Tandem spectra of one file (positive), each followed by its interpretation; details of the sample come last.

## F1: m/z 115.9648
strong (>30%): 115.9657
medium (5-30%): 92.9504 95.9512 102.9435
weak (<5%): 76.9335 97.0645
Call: Reads as inorganic or metal-containing ion. Confidence 0.80. Retention 12.6 min.

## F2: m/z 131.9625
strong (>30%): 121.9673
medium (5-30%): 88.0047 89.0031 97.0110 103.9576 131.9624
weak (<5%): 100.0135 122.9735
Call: Reads as inorganic or metal-containing ion. Confidence 0.80. Retention 12.6 min.

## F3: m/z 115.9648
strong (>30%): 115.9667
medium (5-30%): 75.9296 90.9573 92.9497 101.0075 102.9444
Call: Reads as inorganic or metal-containing ion. A better scan would help confirm this. Confidence 0.58. Retention 12.6 min.

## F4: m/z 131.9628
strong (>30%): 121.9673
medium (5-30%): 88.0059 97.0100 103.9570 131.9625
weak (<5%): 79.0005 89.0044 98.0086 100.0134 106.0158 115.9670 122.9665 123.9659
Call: Reads as inorganic or metal-containing ion. Confidence 0.80. Retention 12.6 min.

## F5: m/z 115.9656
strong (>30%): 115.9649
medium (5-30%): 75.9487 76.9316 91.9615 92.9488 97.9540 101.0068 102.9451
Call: Reads as inorganic or metal-containing ion. A better scan would help confirm this. Confidence 0.56. Retention 12.6 min.

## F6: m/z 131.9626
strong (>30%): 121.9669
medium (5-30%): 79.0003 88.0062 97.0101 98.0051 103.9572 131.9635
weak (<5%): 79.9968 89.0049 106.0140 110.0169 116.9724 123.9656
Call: Reads as inorganic or metal-containing ion. Confidence 0.80. Retention 12.7 min.

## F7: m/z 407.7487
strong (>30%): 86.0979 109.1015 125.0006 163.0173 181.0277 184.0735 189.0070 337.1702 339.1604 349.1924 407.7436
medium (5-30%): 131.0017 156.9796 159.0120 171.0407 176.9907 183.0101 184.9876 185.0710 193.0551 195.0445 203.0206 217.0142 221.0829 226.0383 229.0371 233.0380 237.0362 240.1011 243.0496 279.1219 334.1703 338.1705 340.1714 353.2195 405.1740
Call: Unassigned. Retention 12.7 min.

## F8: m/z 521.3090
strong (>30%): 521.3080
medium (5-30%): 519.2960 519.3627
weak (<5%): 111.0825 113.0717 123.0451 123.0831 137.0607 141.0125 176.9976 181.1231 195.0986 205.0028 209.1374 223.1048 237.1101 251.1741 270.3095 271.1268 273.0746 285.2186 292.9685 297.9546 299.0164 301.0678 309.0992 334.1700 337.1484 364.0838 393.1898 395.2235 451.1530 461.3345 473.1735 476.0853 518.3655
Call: No confident match or formula. Retention 12.7 min.

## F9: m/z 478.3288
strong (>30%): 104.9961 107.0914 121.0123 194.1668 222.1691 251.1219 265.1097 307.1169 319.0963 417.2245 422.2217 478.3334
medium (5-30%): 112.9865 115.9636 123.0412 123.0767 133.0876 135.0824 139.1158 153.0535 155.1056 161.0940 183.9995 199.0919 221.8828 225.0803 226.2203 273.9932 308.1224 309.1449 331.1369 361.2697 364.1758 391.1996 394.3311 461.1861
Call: Best ion formula, uncertain: C24H49NO6P+. A better scan would help confirm this. Retention 12.8 min.

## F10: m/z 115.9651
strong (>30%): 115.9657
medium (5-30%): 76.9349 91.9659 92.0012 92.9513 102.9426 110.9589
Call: Reads as inorganic or metal-containing ion. A better scan would help confirm this. Confidence 0.57. Retention 12.8 min.

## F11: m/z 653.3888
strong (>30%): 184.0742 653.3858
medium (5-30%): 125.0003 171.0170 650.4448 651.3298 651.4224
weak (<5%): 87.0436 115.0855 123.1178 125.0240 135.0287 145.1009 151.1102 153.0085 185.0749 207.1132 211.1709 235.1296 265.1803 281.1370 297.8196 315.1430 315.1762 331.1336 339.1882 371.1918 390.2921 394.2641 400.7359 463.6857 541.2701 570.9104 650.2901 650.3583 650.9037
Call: No confident match or formula. Retention 12.8 min.

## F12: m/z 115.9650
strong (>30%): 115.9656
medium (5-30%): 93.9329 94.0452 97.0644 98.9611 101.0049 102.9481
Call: Reads as inorganic or metal-containing ion. A better scan would help confirm this. Confidence 0.64. Retention 12.8 min.

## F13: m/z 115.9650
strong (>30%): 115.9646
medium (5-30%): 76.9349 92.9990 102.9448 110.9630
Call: Reads as inorganic or metal-containing ion. A better scan would help confirm this. Confidence 0.75. Retention 12.8 min.

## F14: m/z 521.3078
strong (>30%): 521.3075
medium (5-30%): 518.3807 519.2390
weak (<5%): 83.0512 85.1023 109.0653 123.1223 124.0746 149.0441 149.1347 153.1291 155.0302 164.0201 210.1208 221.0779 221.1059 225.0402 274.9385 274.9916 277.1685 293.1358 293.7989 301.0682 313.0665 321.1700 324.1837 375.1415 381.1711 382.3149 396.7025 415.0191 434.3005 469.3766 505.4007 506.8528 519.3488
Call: Unknown. Retention 12.8 min.

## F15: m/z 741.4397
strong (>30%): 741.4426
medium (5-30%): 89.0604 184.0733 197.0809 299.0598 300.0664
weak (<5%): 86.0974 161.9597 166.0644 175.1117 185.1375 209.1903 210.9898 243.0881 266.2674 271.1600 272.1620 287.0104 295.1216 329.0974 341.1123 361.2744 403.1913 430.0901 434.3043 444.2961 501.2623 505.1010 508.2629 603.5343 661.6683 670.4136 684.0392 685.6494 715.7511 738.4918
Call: Unassigned. Retention 12.8 min.

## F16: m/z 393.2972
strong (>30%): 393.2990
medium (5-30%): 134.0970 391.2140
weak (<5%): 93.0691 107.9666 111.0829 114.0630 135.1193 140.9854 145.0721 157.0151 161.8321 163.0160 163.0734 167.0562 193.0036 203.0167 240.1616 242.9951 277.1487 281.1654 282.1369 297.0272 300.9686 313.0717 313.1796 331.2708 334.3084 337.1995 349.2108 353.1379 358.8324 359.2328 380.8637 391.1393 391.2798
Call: Not annotated. Retention 12.9 min.

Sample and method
Organism or sample type: Mus musculus
Instrument: maXis 4G
Run details: extract: methanol; setting: germ-free; dose: 10x dilution; material: portal vein blood plasma
Study: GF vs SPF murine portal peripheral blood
